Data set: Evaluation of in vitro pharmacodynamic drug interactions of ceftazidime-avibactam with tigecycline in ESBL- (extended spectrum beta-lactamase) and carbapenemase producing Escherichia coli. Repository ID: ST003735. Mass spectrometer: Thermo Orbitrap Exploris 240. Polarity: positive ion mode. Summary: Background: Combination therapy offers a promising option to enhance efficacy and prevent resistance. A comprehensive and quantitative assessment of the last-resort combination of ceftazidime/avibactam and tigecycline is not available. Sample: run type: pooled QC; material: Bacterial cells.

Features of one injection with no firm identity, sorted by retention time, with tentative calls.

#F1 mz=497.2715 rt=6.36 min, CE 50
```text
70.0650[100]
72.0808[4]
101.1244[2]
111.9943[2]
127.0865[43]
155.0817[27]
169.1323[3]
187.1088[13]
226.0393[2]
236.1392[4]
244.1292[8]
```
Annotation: [M+H]+ of C22H36N6O7; a weak lead is CC(NC(=O)C1CCCN1C(=O)CNC(=O)C(NC(=O)C1CCCN1C(=O)CN)C(C)C)C(=O)O or something close to it. Likely class: Polypeptides.
Candidates for C22H36N6O7 [M+H]+, with the chance of each: CC(NC(=O)C1CCCN1C(=O)CNC(=O)C(NC(=O)C1CCCN1C(=O)CN)C(C)C)C(=O)O: 0.55 | other: 0.45
Peak assignments: 70.0650 C4H8N+ | 127.0865 C6H11N2O+ | 155.0817 C7H11N2O2+ | 236.1392 C12H18N3O2+ | 244.1292 C10H18N3O4+

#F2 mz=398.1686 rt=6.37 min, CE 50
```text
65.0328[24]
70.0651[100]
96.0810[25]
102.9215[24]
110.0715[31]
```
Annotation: [M+K]+ of C16H29N3O6; a weak lead is Glu-Ile-Val, CCC(C)C(NC(=O)C(N)CCC(=O)O)C(=O)NC(C(=O)O)C(C)C or something close to it. Another ion of the same compound would help confirm this.
Peak assignments: 70.0651 C4H8N+ | 96.0810 C6H10N+ | 110.0715 C5H8N3+

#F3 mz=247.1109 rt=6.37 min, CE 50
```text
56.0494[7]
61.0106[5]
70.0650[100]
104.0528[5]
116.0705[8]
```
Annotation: Likely Methionylproline, CSCCC(N)C(=O)N1CCCC1C(=O)O or a close isomer (C10H18N2O3S, [M+H]+). Likely class: Carboxylic acids and derivatives.
Candidates for C10H18N2O3S [M+H]+, with the chance of each: Methionylproline, CSCCC(N)C(=O)N1CCCC1C(=O)O: 0.73 | Prolyl-Methionine, CSCCC(NC(=O)C1CCCN1)C(=O)O: 0.04 | other: 0.23
Peak assignments: 56.0494 C3H6N+ loss of C7H13NO3S | 61.0106 C2H5S+ loss of C8H14N2O3 | 70.0650 C4H8N+ loss of C6H11NO3S | 104.0528 C4H10NS+ loss of C6H9NO3 | 116.0705 C5H10NO2+ loss of C5H9NOS

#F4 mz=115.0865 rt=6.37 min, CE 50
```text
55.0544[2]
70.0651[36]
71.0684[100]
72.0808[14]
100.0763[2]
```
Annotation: Composition C5H11N2O+; not identified further. May be an in-source fragment. Some main peaks are unassigned, so the spectrum may be mixed.

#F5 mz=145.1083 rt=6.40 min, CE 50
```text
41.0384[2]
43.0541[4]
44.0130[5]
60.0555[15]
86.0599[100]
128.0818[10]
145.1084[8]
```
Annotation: Likely 4-guanidinobutanamide, NC(=O)CCCN=C(N)N (C5H12N4O, [M+H]+).
Candidates for C5H12N4O [M+H]+, with the chance of each: 4-guanidinobutanamide, NC(=O)CCCN=C(N)N: 0.82 | other: 0.18
Peak assignments: 44.0130 CH2NO+ loss of C4H11N3 | 86.0599 C4H8NO+ (piece *CCCC(N)=O) | 128.0818 C5H10N3O+ loss of NH3 | 145.1084 precursor

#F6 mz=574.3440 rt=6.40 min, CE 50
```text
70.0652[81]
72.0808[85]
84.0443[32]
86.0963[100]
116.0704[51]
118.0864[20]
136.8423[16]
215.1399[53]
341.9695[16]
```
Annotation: C26H48N5O9+; most likely C26H47N5O9 as [M+H]+. No structure assigned. This scan alone may not settle the call.
Peak assignments: 70.0652 C4H8N+ | 72.0808 C4H10N+ | 84.0443 C4H6NO+ | 86.0963 C5H12N+ | 116.0704 C5H10NO2+ | 118.0864 C5H12NO2+

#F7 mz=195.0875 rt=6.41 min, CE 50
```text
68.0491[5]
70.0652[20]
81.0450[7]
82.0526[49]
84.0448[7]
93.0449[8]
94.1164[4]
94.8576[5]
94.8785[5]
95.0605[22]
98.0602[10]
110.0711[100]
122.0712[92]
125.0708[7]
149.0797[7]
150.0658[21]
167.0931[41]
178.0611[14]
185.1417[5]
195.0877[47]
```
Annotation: [M+H]+ of C8H10N4O2; a weak lead is Cyclo(-Gly-His), O=C1CNC(=O)C(Cc2cnc[nH]2)N1 or something close to it. Likely class: Carboxylic acids and derivatives.
Candidates for C8H10N4O2 [M+H]+, with the chance of each: Cyclo(-Gly-His), O=C1CNC(=O)C(Cc2cnc[nH]2)N1: 0.64 | other: 0.36
Peak assignments: 68.0491 C4H6N+ loss of C4H5N3O2 | 70.0652 C4H8N+ loss of C4H3N3O2 | 81.0450 C4H5N2+ loss of C4H6N2O2 | 84.0448 C4H6NO+ loss of C4H5N3O | 93.0449 C5H5N2+ loss of C3H6N2O2 | 95.0605 C5H7N2+ loss of C3H4N2O2 | 98.0602 C5H8NO+ loss of C3H3N3O | 110.0711 C5H8N3+ loss of C3H3NO2 | 122.0712 C6H8N3+ loss of C2H3NO2 | 125.0708 C6H9N2O+ loss of C2H2N2O | 150.0658 C7H8N3O+ loss of CH3NO | 167.0931 C7H11N4O+ loss of CO | 178.0611 C8H8N3O2+ loss of NH3 | 195.0877 precursor

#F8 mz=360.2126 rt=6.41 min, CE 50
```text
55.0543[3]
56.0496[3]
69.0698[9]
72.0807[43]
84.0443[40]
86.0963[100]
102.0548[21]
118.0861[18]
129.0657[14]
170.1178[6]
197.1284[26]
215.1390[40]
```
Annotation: [M+H]+ of C16H29N3O6; a weak lead is Glu-Ile-Val, CCC(C)C(NC(=O)C(N)CCC(=O)O)C(=O)NC(C(=O)O)C(C)C or something close to it. Likely class: Polypeptides.
Candidates for C16H29N3O6 [M+H]+, with the chance of each: Glu-Ile-Val, CCC(C)C(NC(=O)C(N)CCC(=O)O)C(=O)NC(C(=O)O)C(C)C: 0.34 | Glu-Leu-Val, CC(C)CC(NC(=O)C(N)CCC(=O)O)C(=O)NC(C(=O)O)C(C)C: 0.09 | other: 0.57
Peak assignments: 69.0698 C5H9+ | 72.0807 C4H10N+ | 84.0443 C4H6NO+ | 86.0963 C5H12N+ | 102.0548 C4H8NO2+ | 118.0861 C5H12NO2+ | 129.0657 C5H9N2O2+ | 170.1178 C9H16NO2+ loss of C7H14N2O4 | 197.1284 C10H17N2O2+ loss of C6H13NO4 | 215.1390 C10H19N2O3+ loss of C6H11NO3

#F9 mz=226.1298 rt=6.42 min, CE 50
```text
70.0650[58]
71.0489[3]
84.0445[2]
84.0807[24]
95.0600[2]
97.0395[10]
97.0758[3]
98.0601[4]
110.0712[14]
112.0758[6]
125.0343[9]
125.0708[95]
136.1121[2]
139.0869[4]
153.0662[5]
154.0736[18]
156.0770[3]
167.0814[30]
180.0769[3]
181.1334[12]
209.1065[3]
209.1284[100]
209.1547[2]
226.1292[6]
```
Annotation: Small ions: 167.0814 C8H11N2O2+, 125.0708 C6H9N2O+, 125.0343 C5H5N2O2+, 110.0712 C5H8N3+, 97.0395 C4H5N2O+, 84.0807 C5H10N+, 70.0650 C4H8N+. Possible markers: 84.0807 (lysine or pipecolate immonium), 70.0650 (proline immonium). The spectrum may be mixed.

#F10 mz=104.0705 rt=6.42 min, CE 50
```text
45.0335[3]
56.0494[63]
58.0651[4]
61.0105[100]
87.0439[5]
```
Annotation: C4H10NO2+; most likely C4H9NO2 as [M+H]+. No structure assigned. Some main peaks are unassigned, so the spectrum may be mixed. The spectrum may be mixed.

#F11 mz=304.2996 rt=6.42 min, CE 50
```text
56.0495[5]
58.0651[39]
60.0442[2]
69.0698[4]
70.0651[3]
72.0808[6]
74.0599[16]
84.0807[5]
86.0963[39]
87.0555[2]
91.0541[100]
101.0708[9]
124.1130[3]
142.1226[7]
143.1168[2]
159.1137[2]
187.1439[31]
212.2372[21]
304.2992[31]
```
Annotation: Likely Benzododecinium, CCCCCCCCCCCC[N+](C)(C)Cc1ccccc1 or a close isomer (C21H38N, [M]+). Likely class: Benzene and substituted derivatives. The spectrum may be mixed.
Candidates for C21H38N [M]+, with the chance of each: Benzododecinium, CCCCCCCCCCCC[N+](C)(C)Cc1ccccc1: 0.72 | other: 0.28
Peak assignments: 56.0495 C3H6N+ | 58.0651 C3H8N+ | 72.0808 C4H10N+ | 84.0807 C5H10N+ | 86.0963 C5H12N+ | 91.0541 C7H7+ | 212.2372 C14H30N+ loss of C7H8 | 304.2992 precursor

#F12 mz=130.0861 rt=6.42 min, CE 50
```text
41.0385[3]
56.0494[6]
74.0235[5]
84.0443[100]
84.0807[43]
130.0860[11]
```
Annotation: Tentatively Pipecolic acid, O=C(O)C1CCCCN1 (C6H11NO2, [M+H]+). Likely class: Carboxylic acids and derivatives. The spectrum may be mixed.
Candidates for C6H11NO2 [M+H]+, with the chance of each: Pipecolic acid, O=C(O)C1CCCCN1: 0.69 | other: 0.31
Peak assignments: 56.0494 C3H6N+ loss of C3H6O2 | 74.0235 C2H4NO2+ loss of C4H8 | 84.0443 C4H6NO+ loss of C2H6O | 84.0807 C5H10N+ loss of CH2O2 | 130.0860 precursor

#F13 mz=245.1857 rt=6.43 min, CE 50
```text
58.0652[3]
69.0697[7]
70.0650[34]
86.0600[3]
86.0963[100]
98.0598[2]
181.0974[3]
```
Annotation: [M+H]+ of C12H24N2O3; a weak lead is H-Leu-Ile-OH, CCC(C)C(NC(=O)C(N)CC(C)C)C(=O)O or something close to it. Likely class: Carboxylic acids and derivatives.
Peak assignments: 69.0697 C5H9+ loss of C7H16N2O3 | 70.0650 C4H8N+ loss of C8H17NO3 | 86.0963 C5H12N+ loss of C7H13NO3

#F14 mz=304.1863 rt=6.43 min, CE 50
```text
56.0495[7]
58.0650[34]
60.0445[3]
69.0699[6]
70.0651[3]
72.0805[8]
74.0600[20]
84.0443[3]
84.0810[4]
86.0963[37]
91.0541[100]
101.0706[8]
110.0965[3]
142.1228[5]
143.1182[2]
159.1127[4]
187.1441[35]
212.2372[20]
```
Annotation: [M+H]+ of C13H25N3O5; a weak lead is Thr-Ile-Ala, CCC(C)C(NC(=O)C(N)C(C)O)C(=O)NC(C)C(=O)O or something close to it.
Candidates for C13H25N3O5 [M+H]+, with the chance of each: Thr-Ile-Ala, CCC(C)C(NC(=O)C(N)C(C)O)C(=O)NC(C)C(=O)O: 0.61 | Thr-Leu-Ala, CC(C)CC(NC(=O)C(N)C(C)O)C(=O)NC(C)C(=O)O: 0.04 | Thr-Ala-Ile, CCC(C)C(NC(=O)C(C)NC(=O)C(N)C(C)O)C(=O)O: 0.03 | other: 0.32
Peak assignments: 56.0495 C3H6N+ | 58.0650 C3H8N+ | 69.0699 C5H9+ | 72.0805 C4H10N+ | 74.0600 C3H8NO+ | 86.0963 C5H12N+ | 91.0541 C7H7+ | 101.0706 C4H9N2O+ | 142.1228 C8H16NO+ loss of C5H10N2O4 | 159.1127 C7H15N2O2+ loss of C6H11NO3 | 187.1441 C9H19N2O2+ loss of C4H7NO3

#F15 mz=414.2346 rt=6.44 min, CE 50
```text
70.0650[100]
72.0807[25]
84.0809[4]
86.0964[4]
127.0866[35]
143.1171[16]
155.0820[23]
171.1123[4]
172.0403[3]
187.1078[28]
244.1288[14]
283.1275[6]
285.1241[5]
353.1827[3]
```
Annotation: [M+H]+ of C18H31N5O6; a weak lead is CC(N)C(=O)NC(C(=O)NCC(=O)N1CCCC1C(=O)NC(C)C(=O)O)C(C)C or something close to it. Likely class: Polypeptides.
Candidates for C18H31N5O6 [M+H]+, with the chance of each: CC(N)C(=O)NC(C(=O)NCC(=O)N1CCCC1C(=O)NC(C)C(=O)O)C(C)C: 0.39 | CC(NC(=O)C1CCCN1C(=O)CNC(=O)C(C)NC(=O)C(N)C(C)C)C(=O)O (in silico): 0.03 | other: 0.58
Peak assignments: 70.0650 C4H8N+ | 72.0807 C4H10N+ | 84.0809 C5H10N+ | 127.0866 C6H11N2O+ | 143.1171 C7H15N2O+ | 155.0820 C7H11N2O2+ | 171.1123 C8H15N2O2+ | 187.1078 C8H15N2O3+ | 244.1288 C10H18N3O4+ loss of C8H14N2O2

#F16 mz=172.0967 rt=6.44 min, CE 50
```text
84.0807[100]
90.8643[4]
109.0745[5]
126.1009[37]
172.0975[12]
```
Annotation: Best ion formula, uncertain: C8H14NO3+.
Peak assignments: 84.0807 C5H10N+ loss of C3H4O3 | 172.0975 precursor

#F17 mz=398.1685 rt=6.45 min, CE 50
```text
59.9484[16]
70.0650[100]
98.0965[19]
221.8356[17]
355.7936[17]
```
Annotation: [M+K]+ of C16H29N3O6; a weak lead is Glu-Ile-Val, CCC(C)C(NC(=O)C(N)CCC(=O)O)C(=O)NC(C(=O)O)C(C)C or something close to it. Another ion of the same compound would help confirm this.
Peak assignments: 70.0650 C4H8N+ | 98.0965 C6H12N+

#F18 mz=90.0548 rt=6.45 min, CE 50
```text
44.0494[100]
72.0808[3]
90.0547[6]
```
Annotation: C3H8NO2+; most likely C3H7NO2 as [M+H]+. No structure assigned.
Candidates for C3H7NO2 [M+H]+, with the chance of each: Alanine, CC(N)C(=O)O: 0.34 | Sarcosine, CNCC(=O)O: 0.03 | other: 0.63
Peak assignments: 44.0494 C2H6N+ loss of CH2O2 | 90.0547 precursor

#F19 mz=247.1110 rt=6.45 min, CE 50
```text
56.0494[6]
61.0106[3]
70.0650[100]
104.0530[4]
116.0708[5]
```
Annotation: Likely Methionylproline, CSCCC(N)C(=O)N1CCCC1C(=O)O or a close isomer (C10H18N2O3S, [M+H]+).
Candidates for C10H18N2O3S [M+H]+, with the chance of each: Methionylproline, CSCCC(N)C(=O)N1CCCC1C(=O)O: 0.73 | Prolyl-Methionine, CSCCC(NC(=O)C1CCCN1)C(=O)O: 0.04 | other: 0.23
Peak assignments: 56.0494 C3H6N+ loss of C7H13NO3S | 70.0650 C4H8N+ loss of C6H11NO3S | 104.0530 C4H10NS+ loss of C6H9NO3 | 116.0708 C5H10NO2+ loss of C5H9NOS
